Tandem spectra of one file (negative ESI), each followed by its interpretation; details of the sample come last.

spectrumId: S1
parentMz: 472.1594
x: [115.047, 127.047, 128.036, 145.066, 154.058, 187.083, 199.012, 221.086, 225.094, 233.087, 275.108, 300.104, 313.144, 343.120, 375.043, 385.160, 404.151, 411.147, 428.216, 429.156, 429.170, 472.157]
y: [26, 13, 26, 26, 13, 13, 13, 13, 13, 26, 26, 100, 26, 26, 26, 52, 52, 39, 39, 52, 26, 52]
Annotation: Tentatively Folinic acid, Nc1nc(=O)c2c([nH]1)NCC(CNc1ccc(C(=O)NC(CCC(=O)O)C(=O)O)cc1)N2C=O (C20H23N7O7, [M-H]-). Eluted at 6.9 min.
Peak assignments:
  128.036: C5H6NO3-
  145.066: C10H9O-
  187.083: C6H11N4O3-
  300.104: C9H14N7O5-
  429.156: C19H21N6O6- (loss of HNCO)
  472.157: C20H22N7O7- precursor

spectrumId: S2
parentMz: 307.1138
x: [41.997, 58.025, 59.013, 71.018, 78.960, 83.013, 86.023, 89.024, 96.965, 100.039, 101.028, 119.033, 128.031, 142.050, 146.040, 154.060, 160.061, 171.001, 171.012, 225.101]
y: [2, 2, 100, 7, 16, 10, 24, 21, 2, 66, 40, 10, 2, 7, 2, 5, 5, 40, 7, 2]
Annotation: C11H19N2O8-; most likely C11H20N2O8 as [M-H]-. No structure assigned. Eluted at 6.9 min.
Chance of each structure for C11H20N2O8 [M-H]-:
  0.25 Tn Antigen, CC(=O)NC1C(OCC(N)C(=O)O)OC(CO)C(O)C1O
  0.75 none of these
Peak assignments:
  59.013: C2H3O2-
  83.013: C4H3O2-
  89.024: C3H5O3-
  142.050: C6H8NO3-
  160.061: C6H10NO4-

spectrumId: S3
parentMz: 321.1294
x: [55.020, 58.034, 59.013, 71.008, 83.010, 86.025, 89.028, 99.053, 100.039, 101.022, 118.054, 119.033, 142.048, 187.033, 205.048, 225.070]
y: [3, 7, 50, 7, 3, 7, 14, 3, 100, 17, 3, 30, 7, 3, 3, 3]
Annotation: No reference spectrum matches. Formula: undetermined. Small ions: 86.025 C3H4NO2-, 59.013 C2H3O2-. Eluted at 6.9 min.

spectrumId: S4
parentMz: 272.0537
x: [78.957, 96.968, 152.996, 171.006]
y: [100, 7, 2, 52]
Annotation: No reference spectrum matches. Formula candidates: C10H14N3O2S2- (score 0.17, explains 77%). Eluted at 6.9 min.

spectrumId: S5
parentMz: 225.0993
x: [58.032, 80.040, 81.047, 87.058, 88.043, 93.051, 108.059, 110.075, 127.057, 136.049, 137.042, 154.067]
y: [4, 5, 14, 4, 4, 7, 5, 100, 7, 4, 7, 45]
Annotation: Composition C9H13N4O3-; not identified further. A better scan would help confirm this. Much of the strong signal is not assigned to this ion. Eluted at 6.9 min.

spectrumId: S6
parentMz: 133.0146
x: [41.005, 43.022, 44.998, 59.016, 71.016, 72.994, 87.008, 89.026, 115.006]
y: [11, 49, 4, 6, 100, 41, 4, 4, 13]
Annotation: Composition C4H5O5-; not identified further. A better scan would help confirm this. Much of the strong signal is not assigned to this ion. Eluted at 6.9 min.

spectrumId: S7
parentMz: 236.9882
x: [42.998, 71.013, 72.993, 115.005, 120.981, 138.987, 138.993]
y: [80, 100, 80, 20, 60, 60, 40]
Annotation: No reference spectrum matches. Formula: undetermined. Small ions: 72.993 C2HO3-. Eluted at 6.9 min.

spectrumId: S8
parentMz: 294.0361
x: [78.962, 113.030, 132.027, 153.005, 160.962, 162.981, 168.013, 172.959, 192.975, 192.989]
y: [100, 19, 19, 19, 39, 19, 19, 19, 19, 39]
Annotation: Composition C7H14NNaO8P-; not identified further. Another ion of the same compound would help confirm this. Eluted at 6.9 min.

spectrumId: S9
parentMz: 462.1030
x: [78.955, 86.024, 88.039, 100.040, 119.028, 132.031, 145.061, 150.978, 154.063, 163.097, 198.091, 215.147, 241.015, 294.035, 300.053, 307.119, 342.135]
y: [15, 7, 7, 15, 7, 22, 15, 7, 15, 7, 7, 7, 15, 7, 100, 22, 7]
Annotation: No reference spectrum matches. Formula: undetermined. Small ions: 100.040 C4H6NO2-, 86.024 C3H4NO2-. Eluted at 7.0 min.

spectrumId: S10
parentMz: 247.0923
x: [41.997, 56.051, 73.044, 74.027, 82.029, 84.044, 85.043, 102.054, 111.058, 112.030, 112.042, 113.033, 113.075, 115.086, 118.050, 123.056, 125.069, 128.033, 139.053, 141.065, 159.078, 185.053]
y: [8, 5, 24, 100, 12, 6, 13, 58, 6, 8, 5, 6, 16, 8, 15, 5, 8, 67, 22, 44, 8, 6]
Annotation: Composition C9H15N2O6-; not identified further. A better scan would help confirm this. Eluted at 7.0 min.

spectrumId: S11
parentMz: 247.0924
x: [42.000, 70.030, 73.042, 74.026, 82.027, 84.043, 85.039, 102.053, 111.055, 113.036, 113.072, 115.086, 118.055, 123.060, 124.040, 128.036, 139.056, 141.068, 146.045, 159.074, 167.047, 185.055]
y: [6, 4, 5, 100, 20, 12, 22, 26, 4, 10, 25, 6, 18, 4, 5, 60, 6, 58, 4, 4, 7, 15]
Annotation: C9H15N2O6-; most likely C9H16N2O6 as [M-H]-. No structure assigned. Class: Carboxylic acids and derivatives. A better scan would help confirm this. Eluted at 7.0 min.
Chance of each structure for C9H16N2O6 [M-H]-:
  0.16 Thr-Glu, CC(O)C(N)C(=O)NC(CCC(=O)O)C(=O)O
  0.11 Glu-Thr, CC(O)C(NC(=O)C(N)CCC(=O)O)C(=O)O
  0.73 none of these
Peak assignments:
  42.000: CNO-
  74.026: C2H4NO2-
  113.036: C4H5N2O2-
  113.072: C5H9N2O-
  124.040: C6H6NO2-
  128.036: C5H6NO3-
  167.047: C7H7N2O3- (loss of C2H8O3)

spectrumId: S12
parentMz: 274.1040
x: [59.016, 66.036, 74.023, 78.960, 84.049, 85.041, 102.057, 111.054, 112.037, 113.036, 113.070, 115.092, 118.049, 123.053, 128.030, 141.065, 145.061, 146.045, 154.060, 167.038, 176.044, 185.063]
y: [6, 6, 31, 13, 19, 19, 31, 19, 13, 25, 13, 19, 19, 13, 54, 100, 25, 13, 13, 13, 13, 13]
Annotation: Tentative composition C10H16N3O6-. The spectrum may be mixed. Eluted at 7.0 min.

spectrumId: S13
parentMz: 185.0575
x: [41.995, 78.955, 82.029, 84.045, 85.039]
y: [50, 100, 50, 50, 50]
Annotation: Composition C7H9N2O4-; not identified further. A better scan would help confirm this. Eluted at 7.0 min.

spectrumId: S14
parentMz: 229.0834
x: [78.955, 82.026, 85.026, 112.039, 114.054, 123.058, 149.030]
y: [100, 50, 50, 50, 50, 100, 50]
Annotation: Composition C9H13N2O5-; not identified further. A better scan would help confirm this. Much of the strong signal is not assigned to this ion. Eluted at 7.0 min.

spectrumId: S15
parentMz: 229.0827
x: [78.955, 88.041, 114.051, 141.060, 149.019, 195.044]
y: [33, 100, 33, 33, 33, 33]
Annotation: [M-H]- of C9H14N2O5; a weak lead is H-Pro-Asp-OH, O=C(O)CC(NC(=O)C1CCCN1)C(=O)O or something close to it. A better scan would help confirm this. Eluted at 7.0 min.
Chance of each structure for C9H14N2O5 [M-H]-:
  0.51 H-Pro-Asp-OH, O=C(O)CC(NC(=O)C1CCCN1)C(=O)O
  0.49 none of these
Peak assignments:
  88.041: C3H6NO2-
  149.019: C3H5N2O5- (loss of C6H8)

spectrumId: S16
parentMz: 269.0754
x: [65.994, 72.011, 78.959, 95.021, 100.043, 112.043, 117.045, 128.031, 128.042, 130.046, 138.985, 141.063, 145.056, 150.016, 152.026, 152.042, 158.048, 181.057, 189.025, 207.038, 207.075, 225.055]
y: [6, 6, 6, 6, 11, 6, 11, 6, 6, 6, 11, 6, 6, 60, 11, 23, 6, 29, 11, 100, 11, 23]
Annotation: [M+Na-2H]- of C9H16N2O6; a weak lead is Glu-Thr, CC(O)C(NC(=O)C(N)CCC(=O)O)C(=O)O or something close to it. Another ion of the same compound would help confirm this. Eluted at 7.0 min.
Peak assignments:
  117.045: C7H5N2-
  141.063: C4H10N2NaO2-
  150.016: C5H5NNaO3-
  207.038: C7H8N2NaO4- (loss of C2H6O2)
  207.075: C8H12N2NaO3- (loss of CH2O3)

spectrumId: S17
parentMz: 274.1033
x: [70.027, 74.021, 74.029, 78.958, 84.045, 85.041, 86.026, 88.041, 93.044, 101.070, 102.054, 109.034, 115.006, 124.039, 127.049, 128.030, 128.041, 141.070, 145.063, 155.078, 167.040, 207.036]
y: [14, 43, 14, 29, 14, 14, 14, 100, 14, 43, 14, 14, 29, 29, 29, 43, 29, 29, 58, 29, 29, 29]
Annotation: Tentative composition C10H16N3O6-. A better scan would help confirm this. Eluted at 7.0 min.

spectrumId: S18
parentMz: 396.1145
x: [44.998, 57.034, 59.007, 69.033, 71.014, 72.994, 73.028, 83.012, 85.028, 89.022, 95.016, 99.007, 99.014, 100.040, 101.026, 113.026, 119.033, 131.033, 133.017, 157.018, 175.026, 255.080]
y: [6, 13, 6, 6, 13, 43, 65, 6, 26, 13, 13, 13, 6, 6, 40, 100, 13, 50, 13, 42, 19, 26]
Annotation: C14H22NO12-; most likely C14H23NO12 as [M-H]-. No structure assigned. Eluted at 7.0 min.

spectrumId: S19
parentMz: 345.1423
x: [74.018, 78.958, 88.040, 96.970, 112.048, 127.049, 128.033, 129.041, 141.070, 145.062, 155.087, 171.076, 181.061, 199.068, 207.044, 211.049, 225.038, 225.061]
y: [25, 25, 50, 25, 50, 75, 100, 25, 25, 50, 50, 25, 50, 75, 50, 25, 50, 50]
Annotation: Tentative composition C13H21N4O7-. Eluted at 7.1 min.
Chance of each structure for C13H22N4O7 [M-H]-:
  0.07 Ala-Glu-Gln, CC(N)C(=O)NC(CCC(=O)O)C(=O)NC(CCC(N)=O)C(=O)O
  0.06 CC(NC(=O)C(N)CCC(=O)NC(CCC(N)=O)C(=O)O)C(=O)O (in silico)
  0.87 none of these
Peak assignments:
  88.040: C3H6NO2-
  141.070: C11H9-
  145.062: C5H9N2O3-
  181.061: C8H9N2O3-
  225.038: C8H7N3O5-•

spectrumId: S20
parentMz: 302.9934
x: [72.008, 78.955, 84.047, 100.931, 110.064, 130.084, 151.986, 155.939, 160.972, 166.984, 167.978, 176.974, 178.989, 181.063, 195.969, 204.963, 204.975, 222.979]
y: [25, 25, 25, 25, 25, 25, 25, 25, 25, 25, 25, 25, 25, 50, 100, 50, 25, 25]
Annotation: Likely inorganic or metal-containing ion. Eluted at 7.1 min.

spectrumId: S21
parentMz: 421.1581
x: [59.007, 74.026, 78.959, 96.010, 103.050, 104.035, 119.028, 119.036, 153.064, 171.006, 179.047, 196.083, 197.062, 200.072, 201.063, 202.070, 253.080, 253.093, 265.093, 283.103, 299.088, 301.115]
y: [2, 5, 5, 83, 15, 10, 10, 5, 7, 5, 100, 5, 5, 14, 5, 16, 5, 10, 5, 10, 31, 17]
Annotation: Tentative composition C15H25N4O10-. Eluted at 7.1 min.
Peak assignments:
  74.026: C2H4NO2-
  96.010: C4H2NO2-
  103.050: C3H7N2O2-
  104.035: C3H6NO3-
  171.006: C5H3N2O5-
  179.047: C8H7N2O3-
  196.083: C6H14NO6-
  200.072: C12H10NO2-
  253.080: C6H13N4O7-
  265.093: C10H17O8-
  299.088: C12H15N2O7-

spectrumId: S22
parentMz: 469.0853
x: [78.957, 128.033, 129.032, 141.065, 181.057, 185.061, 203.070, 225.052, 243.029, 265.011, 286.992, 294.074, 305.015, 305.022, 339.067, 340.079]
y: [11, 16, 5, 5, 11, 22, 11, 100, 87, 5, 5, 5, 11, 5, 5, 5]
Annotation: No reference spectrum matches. Formula candidates: C17H17N4O12- (score 0.10, explains 91%). Eluted at 7.1 min.

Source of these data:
Species: Homo sapiens
Instrument: ABI Sciex 6600 TripleTOF
Genotype: wild type
Strain: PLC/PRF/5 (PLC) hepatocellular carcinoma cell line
Material: Cultured cells
Sample: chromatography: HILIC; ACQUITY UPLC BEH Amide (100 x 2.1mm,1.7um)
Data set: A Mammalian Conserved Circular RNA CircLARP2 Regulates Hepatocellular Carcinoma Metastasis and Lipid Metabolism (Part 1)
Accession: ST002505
